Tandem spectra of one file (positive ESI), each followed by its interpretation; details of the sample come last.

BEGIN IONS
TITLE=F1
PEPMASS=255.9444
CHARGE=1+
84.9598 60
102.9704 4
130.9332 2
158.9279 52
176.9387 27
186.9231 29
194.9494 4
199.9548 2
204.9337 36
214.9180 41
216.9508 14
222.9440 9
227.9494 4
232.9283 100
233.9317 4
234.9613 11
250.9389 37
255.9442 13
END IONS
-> Reads as inorganic or metal-containing ion. (p = 0.80). Elutes at 0.6 min.

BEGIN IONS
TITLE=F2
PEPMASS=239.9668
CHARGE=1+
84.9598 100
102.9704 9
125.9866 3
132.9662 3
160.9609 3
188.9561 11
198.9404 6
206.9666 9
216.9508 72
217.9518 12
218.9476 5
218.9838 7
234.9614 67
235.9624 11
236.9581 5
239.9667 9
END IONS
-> Reads as inorganic or metal-containing ion. (p = 0.80). Elutes at 0.6 min.

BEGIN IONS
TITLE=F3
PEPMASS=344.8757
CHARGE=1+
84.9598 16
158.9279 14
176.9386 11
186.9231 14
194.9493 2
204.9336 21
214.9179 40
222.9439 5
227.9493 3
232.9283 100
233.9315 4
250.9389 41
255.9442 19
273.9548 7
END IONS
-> Reads as inorganic or metal-containing ion. (p = 0.80). Elutes at 0.6 min.

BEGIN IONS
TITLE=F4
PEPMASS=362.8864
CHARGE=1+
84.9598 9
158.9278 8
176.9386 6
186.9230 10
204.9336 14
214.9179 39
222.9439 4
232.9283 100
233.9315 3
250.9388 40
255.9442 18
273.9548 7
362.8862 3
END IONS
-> Reads as inorganic or metal-containing ion. (p = 0.80). Elutes at 0.6 min.

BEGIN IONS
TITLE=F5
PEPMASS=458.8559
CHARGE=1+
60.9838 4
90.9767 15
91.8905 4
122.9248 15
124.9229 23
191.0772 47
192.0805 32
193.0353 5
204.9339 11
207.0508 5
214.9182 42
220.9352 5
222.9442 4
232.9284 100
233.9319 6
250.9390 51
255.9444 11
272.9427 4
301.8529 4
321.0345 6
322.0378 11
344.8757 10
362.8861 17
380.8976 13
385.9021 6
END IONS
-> Reads as inorganic or metal-containing ion. (p = 0.80). Elutes at 0.6 min.

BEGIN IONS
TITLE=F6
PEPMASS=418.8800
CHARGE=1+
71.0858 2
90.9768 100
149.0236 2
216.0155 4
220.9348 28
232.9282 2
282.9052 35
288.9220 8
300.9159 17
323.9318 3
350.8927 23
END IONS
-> Reads as inorganic or metal-containing ion. (p = 0.80). Elutes at 0.6 min.

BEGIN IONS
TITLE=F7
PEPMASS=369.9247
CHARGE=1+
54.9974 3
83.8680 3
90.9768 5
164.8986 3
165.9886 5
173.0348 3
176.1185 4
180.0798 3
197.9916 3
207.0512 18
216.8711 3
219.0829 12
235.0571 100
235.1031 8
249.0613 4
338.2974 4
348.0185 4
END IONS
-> Reads as inorganic or metal-containing ion. This scan alone may not settle the call. (p = 0.78). Elutes at 0.6 min.

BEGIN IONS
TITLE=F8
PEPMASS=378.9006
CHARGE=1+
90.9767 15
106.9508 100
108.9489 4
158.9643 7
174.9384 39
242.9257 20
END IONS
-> Reads as inorganic or metal-containing ion. (p = 0.80). Elutes at 0.6 min.

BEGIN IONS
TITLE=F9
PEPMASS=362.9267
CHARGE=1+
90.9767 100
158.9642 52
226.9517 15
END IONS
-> Probably not a sample metabolite as such: salt cluster ion, C5H5O10Na6+. (p = 0.94). Elutes at 0.6 min.

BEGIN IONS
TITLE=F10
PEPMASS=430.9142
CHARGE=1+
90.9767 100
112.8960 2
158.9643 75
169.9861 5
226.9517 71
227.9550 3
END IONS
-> Probably not a sample metabolite as such: salt cluster ion, C6H6O12Na7+. (p = 0.84). Elutes at 0.6 min.

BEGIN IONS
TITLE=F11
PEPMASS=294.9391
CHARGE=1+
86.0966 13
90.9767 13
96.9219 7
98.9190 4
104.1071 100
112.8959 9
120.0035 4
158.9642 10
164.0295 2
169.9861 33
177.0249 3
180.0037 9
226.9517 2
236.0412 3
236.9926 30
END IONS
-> Reads as inorganic or metal-containing ion. (p = 0.80). Elutes at 0.6 min.

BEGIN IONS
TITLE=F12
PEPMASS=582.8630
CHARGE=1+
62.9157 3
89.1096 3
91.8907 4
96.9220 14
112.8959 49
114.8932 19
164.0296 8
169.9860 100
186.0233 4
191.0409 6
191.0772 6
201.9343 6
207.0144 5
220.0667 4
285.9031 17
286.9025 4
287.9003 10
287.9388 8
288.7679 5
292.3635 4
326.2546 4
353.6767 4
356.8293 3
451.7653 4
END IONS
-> Reads as inorganic or metal-containing ion. (p = 0.80). Elutes at 0.6 min.

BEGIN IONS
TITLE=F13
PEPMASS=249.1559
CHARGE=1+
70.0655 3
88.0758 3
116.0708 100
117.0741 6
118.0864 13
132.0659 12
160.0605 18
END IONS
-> Candidate ion formulas, none certain: C9H21N4O4+ (86% of fragment height). Top candidate: [M+H]+ of C9H20N4O4. Assuming C9H21N4O4+: main product ions: 160.0605 C6H10NO4+, 132.0659 C5H10NO3+, 118.0864 C5H12NO2+, 116.0708 C5H10NO2+. Elutes at 0.7 min.

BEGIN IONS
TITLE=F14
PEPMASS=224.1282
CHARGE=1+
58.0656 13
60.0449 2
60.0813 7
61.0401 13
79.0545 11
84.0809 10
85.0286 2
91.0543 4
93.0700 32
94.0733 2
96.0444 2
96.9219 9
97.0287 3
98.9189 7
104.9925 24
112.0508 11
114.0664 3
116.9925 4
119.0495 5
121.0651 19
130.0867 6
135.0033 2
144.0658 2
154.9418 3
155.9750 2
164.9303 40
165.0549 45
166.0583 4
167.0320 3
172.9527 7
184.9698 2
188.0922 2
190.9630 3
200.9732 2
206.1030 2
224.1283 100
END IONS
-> Best ion formula, uncertain: C12H18NO3+. (p = 0.83). Elutes at 0.7 min.
Annotated peaks: m/z 58.0656 C3H8N+ (loss of C9H10O3) | m/z 60.0449 C2H6NO+ (loss of C10H12O2) | m/z 60.0813 C3H10N+ (loss of C9H8O3) | m/z 79.0545 C6H7+ (loss of C6H11NO3) | m/z 84.0809 C5H10N+ (loss of C7H8O3) | m/z 85.0286 C4H5O2+ (loss of C8H13NO) | m/z 91.0543 C7H7+ (loss of C5H11NO3) | m/z 93.0700 C7H9+ (loss of C5H9NO3) | m/z 96.0444 C5H6NO+ (loss of C7H12O2) | m/z 97.0287 C5H5O2+ (loss of C7H13NO) | m/z 119.0495 C8H7O+ (loss of C4H11NO2) | m/z 121.0651 C8H9O+ (loss of C4H9NO2) | m/z 130.0867 C6H12NO2+ (loss of C6H6O) | m/z 144.0658 C6H10NO3+ (loss of C6H8) | m/z 165.0549 C9H9O3+ (loss of C3H9N) | m/z 224.1283 C12H18NO3+ precursor

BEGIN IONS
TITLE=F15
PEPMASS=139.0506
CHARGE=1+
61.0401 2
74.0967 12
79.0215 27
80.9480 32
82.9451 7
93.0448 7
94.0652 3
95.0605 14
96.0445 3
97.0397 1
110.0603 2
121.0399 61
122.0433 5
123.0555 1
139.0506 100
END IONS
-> Likely Urocanic acid, O=C(O)C=Cc1cnc[nH]1 (C6H6N2O2, [M+H]+). (p = 0.84). Elutes at 0.7 min.
Annotated peaks: m/z 93.0448 C5H5N2+ (loss of CH2O2) | m/z 95.0605 C5H7N2+ (loss of CO2) | m/z 96.0445 C5H6NO+ (loss of HNCO) | m/z 121.0399 C6H5N2O+ (loss of H2O) | m/z 139.0506 C6H7N2O2+ precursor
Structure candidates for C6H6N2O2 [M+H]+, most likely first: 84% Urocanic acid, O=C(O)C=Cc1cnc[nH]1 | 16% not listed

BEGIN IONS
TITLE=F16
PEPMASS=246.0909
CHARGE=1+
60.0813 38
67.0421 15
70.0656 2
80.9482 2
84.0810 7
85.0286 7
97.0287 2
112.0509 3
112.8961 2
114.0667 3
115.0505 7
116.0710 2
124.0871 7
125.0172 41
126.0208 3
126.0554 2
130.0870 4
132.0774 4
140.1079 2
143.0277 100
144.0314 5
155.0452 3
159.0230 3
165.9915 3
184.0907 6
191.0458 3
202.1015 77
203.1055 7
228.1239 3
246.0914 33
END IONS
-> Ion C9H16N3O3S+, likely [M]+ of C9H16N3O3S; structure open. (p = 0.71). Elutes at 0.7 min.
Annotated peaks: m/z 60.0813 C3H10N+ (loss of C6H6N2O3S) | m/z 84.0810 C5H10N+ (loss of C4H6N2O3S) | m/z 85.0286 C4H5O2+ (loss of C5H11N3OS) | m/z 115.0505 C4H7N2O2+ (loss of C5H9NOS) | m/z 124.0871 C6H10N3+ (loss of C3H6O3S) | m/z 125.0172 C5H5N2S+ (loss of C4H11NO3) | m/z 143.0277 C5H7N2OS+ (loss of C4H9NO2) | m/z 184.0907 C8H14N3S+ (loss of CH2O3) | m/z 202.1015 C8H16N3OS+ (loss of CO2) | m/z 246.0914 C9H16N3O3S+ precursor

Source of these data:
Species: Rattus norvegicus
MS platform: Q Exactive
This injection: sex: female
Title: Nicotine Feeding Response Metabolomics
